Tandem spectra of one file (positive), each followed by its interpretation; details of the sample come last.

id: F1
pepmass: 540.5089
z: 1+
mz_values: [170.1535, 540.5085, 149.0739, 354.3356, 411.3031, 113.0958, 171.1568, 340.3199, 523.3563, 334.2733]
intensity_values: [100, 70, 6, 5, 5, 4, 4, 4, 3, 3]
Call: Tentative composition C32H66N3O3+. It comes off at 7.8 min.
Peak assignments: m/z 113.0958 C7H13O+; m/z 170.1535 C10H20NO+; m/z 340.3199 C21H42NO2+; m/z 354.3356 C22H44NO2+; m/z 540.5085 C32H66N3O3+ precursor

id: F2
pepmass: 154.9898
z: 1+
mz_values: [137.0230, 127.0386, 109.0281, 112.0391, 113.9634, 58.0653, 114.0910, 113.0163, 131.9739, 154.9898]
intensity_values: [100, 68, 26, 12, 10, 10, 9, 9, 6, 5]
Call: Reads as iron adduct ion (FeC4H7N2O+). A better scan would help confirm this. It comes off at 7.8 min.

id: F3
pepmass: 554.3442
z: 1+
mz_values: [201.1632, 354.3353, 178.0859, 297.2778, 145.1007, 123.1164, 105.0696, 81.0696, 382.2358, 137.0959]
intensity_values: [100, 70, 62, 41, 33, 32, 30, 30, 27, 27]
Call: Tentative composition C31H49NNaO6+. Another ion of the same compound would help confirm this. It comes off at 7.9 min.
Peak assignments: m/z 81.0696 C6H9+; m/z 105.0696 C8H9+; m/z 123.1164 C9H15+; m/z 137.0959 C9H13O+; m/z 145.1007 C11H13+; m/z 178.0859 C10H12NO2+; m/z 201.1632 C15H21+; m/z 297.2778 C19H37O2+; m/z 354.3353 C22H44NO2+; m/z 382.2358 C24H32NO3+

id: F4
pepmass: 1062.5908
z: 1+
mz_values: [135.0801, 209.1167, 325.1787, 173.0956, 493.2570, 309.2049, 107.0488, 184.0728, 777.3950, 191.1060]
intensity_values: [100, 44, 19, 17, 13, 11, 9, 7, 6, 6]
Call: Fragments with one fitting formula: 135.0801 C9H11O+, 107.0488 C7H7O+. It comes off at 7.9 min.

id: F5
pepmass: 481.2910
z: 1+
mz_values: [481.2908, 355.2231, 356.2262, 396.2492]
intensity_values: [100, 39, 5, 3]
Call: Ion C28H42NaO5+, likely [M+Na]+ of C28H42O5; structure open. It comes off at 7.9 min.
Peak assignments: m/z 355.2231 C21H32NaO3+; m/z 481.2908 C28H42NaO5+ precursor
Ranked candidates for C28H42O5 [M+Na]+: Chaxine B, CC(C)C(C)C=CC(C)C1CCC2C(=CC(=O)OC3(C)CCC(O)CC3=O)C(=O)CCC21C (30%); CC(C)C(C)C=CC(C)C1CCC2C(=CC(=O)OC3CCC(C)(O)C(=O)C3)C(=O)CCC21C (5%); not listed (65%)

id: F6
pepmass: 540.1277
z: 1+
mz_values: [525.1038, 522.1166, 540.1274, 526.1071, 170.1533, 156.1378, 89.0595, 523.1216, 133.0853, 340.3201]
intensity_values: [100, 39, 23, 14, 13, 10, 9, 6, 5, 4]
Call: [M+H]+ of C30H21NO9; a weak lead is Fredericamycin A, CC=CC=Cc1cc2cc3c(c(O)c2c(=O)[nH]1)C1(CC3)C(O)=c2c(=O)c3c(=O)cc(OC)c(=O)c=3c(=O)c2=C1O or something close to it. It comes off at 8.0 min.
Peak assignments: m/z 89.0595 C4H9O2+; m/z 522.1166 C30H20NO8+ (loss of H2O); m/z 525.1038 C29H19NO9+•; m/z 540.1274 C30H22NO9+ precursor
Ranked candidates for C30H21NO9 [M+H]+: Fredericamycin A, CC=CC=Cc1cc2cc3c(c(O)c2c(=O)[nH]1)C1(CC3)C(O)=c2c(=O)c3c(=O)cc(OC)c(=O)c=3c(=O)c2=C1O (30%); CC=CC=Cc1cc2cc3c(c(O)c2c(=O)[nH]1)CC1(C3)C(O)=c2c(=O)c3c(=O)cc(OC)c(=O)c=3c(=O)c2=C1O (6%); not listed (64%)

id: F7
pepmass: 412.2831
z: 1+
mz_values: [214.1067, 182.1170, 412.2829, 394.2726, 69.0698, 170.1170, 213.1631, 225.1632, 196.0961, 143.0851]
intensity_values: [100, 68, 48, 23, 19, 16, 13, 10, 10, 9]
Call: Ion formula C26H38NO3+; adduct and structure open. Likely class: Prenol lipids. It comes off at 8.0 min.
Peak assignments: m/z 69.0698 C5H9+; m/z 143.0851 C11H11+; m/z 170.1170 C9H16NO2+; m/z 182.1170 C10H16NO2+; m/z 196.0961 C10H14NO3+; m/z 213.1631 C16H21+; m/z 225.1632 C17H21+; m/z 394.2726 C26H36NO2+ (loss of H2O); m/z 412.2829 C26H38NO3+ precursor

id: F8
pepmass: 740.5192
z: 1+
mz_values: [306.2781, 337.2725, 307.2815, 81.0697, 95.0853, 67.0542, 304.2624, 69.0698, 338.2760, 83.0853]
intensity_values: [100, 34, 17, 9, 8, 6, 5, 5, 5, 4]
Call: Ion C41H75NO8P+, likely [M+H]+ of C41H74NO8P; structure open. It comes off at 8.0 min.
Peak assignments: m/z 67.0542 C5H7+; m/z 69.0698 C5H9+; m/z 81.0697 C6H9+; m/z 95.0853 C7H11+; m/z 304.2624 C20H34NO+; m/z 306.2781 C20H36NO+; m/z 337.2725 C21H37O3+
Ranked candidates for C41H74NO8P [M+H]+: LNAPE 18:2/N-18:2, CCCCCC=CCC=CCCCCCCCC(=O)NCCOP(=O)(O)OCC(O)COC(=O)CCCCCCCC=CCC=CCCCCC (30%); not listed (70%)

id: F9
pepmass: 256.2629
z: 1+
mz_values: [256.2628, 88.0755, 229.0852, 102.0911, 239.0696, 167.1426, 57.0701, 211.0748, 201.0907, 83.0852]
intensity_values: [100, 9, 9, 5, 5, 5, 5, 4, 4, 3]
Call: [M+H]+ of C16H33NO; a weak lead is Palmitamide, CCCCCCCCCCCCCCCC(N)=O or something close to it. It comes off at 8.0 min.

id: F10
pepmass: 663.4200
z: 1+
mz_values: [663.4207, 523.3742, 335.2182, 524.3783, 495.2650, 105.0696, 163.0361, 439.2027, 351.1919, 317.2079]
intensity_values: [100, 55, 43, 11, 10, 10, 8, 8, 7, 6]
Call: Tentative composition C39H60NaO7+. Another ion of the same compound would help confirm this. It comes off at 8.0 min.
Peak assignments: m/z 105.0696 C8H9+; m/z 163.0361 C7H8NaO3+; m/z 317.2079 C18H30NaO3+; m/z 335.2182 C18H32NaO4+; m/z 351.1919 C21H28NaO3+; m/z 523.3742 C32H52NaO4+; m/z 663.4207 C39H60NaO7+ precursor

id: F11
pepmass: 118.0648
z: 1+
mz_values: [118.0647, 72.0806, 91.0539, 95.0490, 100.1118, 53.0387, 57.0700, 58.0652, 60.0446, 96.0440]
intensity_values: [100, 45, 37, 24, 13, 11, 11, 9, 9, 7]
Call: Tentative composition C8H8N+. It comes off at 8.0 min.

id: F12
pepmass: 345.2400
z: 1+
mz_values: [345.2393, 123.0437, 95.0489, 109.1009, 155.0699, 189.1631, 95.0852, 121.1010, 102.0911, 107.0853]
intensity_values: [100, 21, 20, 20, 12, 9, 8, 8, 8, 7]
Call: Fragments with one fitting formula: 155.0699 C8H11O3+, 123.0437 C7H7O2+, 109.1009 C8H13+, 107.0853 C8H11+, 102.0911 C5H12NO+, 95.0852 C7H11+, 95.0489 C6H7O+. It comes off at 8.0 min.

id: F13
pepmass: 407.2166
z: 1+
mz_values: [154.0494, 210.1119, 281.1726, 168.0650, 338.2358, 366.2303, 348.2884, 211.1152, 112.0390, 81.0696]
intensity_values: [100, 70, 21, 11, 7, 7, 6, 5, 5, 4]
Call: Fragments with one fitting formula: 168.0650 C8H10NO3+, 154.0494 C7H8NO3+, 112.0390 C5H6NO2+. It comes off at 8.0 min.

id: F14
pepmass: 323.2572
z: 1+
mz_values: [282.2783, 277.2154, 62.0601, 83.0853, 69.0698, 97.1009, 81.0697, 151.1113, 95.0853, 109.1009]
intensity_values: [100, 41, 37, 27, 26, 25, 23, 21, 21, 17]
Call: Ion C20H35O3+, likely [M+H]+ of C20H34O3; structure open. It comes off at 8.0 min.
Peak assignments: m/z 69.0698 C5H9+; m/z 81.0697 C6H9+; m/z 83.0853 C6H11+; m/z 95.0853 C7H11+; m/z 97.1009 C7H13+; m/z 109.1009 C8H13+; m/z 151.1113 C10H15O+; m/z 277.2154 C18H29O2+ (loss of C2H6O)

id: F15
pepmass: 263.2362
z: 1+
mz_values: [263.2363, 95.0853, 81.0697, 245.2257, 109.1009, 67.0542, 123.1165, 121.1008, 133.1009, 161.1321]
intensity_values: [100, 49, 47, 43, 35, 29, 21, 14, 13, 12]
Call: Ion formula C18H31O+; adduct and structure open. It comes off at 8.1 min.
Peak assignments: m/z 67.0542 C5H7+; m/z 81.0697 C6H9+; m/z 95.0853 C7H11+; m/z 109.1009 C8H13+; m/z 123.1165 C9H15+; m/z 133.1009 C10H13+; m/z 161.1321 C12H17+; m/z 245.2257 C18H29+ (loss of H2O); m/z 263.2363 C18H31O+ precursor

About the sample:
Organism or sample type: Alternaria
MS platform: Q Exactive
Material: fungal culture extract
Time: 3 weeks
Extract: ethyl acetate
Method: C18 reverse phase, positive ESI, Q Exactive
Project: Chemical and Genetic Fungal Diversity
Tags: LCMS, ALTERNARIA
